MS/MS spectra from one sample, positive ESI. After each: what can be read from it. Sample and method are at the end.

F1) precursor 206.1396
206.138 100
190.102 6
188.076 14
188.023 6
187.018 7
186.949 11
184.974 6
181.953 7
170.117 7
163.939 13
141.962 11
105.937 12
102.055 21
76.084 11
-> Tentative composition C9H20NO4+. A better scan would help confirm this. RT 1.2 min.

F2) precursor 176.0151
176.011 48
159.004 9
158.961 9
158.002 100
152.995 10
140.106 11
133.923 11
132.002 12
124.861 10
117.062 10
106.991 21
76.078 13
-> Likely inorganic or metal-containing ion. A better scan would help confirm this. (p = 0.67). RT 1.2 min.

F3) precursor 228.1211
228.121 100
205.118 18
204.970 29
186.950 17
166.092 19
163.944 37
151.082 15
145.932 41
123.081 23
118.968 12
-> Tentative composition C9H19NNaO4+. This ion alone may not settle the call. RT 1.8 min.

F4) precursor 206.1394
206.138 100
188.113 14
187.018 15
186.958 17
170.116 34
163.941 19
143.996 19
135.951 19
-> Tentative composition C9H20NO4+. RT 1.9 min.

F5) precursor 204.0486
204.048 100 C8H11FNO2S+ precursor
187.099 6
187.023 46 C8H8FO2S+ (NH3 lost)
174.110 17
145.930 5
143.933 11
123.061 6 C8H8F+ (H3NO2S lost)
104.061 7 C8H8+•
103.059 6
-> Ion formula C8H11FNO2S+; adduct and structure open. Likely class: Benzene and substituted derivatives. A better scan would help confirm this. (p = 0.97). RT 2.0 min.

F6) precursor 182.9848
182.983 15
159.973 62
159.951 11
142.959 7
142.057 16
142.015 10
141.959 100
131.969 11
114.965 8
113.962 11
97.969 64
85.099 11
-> Likely inorganic or metal-containing ion. (p = 0.80). RT 2.0 min.

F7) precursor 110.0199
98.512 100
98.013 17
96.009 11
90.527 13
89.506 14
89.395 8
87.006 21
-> Likely magnesium adduct ion: MgC2H7O2Na+. A better scan would help confirm this. (p = 0.67). RT 2.1 min.

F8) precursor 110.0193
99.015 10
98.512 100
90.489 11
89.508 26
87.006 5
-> Likely magnesium adduct ion: MgC2H7O2Na+. A better scan would help confirm this. (p = 0.77). RT 2.2 min.

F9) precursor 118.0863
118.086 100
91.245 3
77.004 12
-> Tentative composition C5H12NO2+. A better scan would help confirm this. RT 2.2 min.

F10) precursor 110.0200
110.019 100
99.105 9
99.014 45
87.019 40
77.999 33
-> Likely magnesium adduct ion: MgC2H7O2Na+. A better scan would help confirm this. (p = 0.76). RT 2.2 min.

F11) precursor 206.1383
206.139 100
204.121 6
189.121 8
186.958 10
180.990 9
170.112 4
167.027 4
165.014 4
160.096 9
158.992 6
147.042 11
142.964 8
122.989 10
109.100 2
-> Tentative composition C9H20NO4+. A better scan would help confirm this. RT 2.3 min.

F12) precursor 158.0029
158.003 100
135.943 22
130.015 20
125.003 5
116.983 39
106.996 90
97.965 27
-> Likely inorganic or metal-containing ion. A better scan would help confirm this. (p = 0.60). RT 2.6 min.

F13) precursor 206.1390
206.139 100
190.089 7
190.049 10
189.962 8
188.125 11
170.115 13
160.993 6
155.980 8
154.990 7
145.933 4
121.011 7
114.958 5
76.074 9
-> Tentative composition C9H20NO4+. RT 2.7 min.

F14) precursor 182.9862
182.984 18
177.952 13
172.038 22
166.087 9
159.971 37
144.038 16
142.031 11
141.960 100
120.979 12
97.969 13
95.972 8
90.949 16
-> Likely inorganic or metal-containing ion. A better scan would help confirm this. (p = 0.75). RT 2.7 min.

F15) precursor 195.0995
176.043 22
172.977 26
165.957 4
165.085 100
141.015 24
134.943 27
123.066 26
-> Tentative composition C9H16NaO3+. A better scan would help confirm this. RT 2.7 min.

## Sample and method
Source: Homo sapiens
Instrument: maXis
Run details: dentition stage: Mixed; clinical group: severe dental caries; method: C18 reverse phase, ESI positive, maXis; material: saliva; extract: methanol-water (4:1)
Dataset: Children Saliva
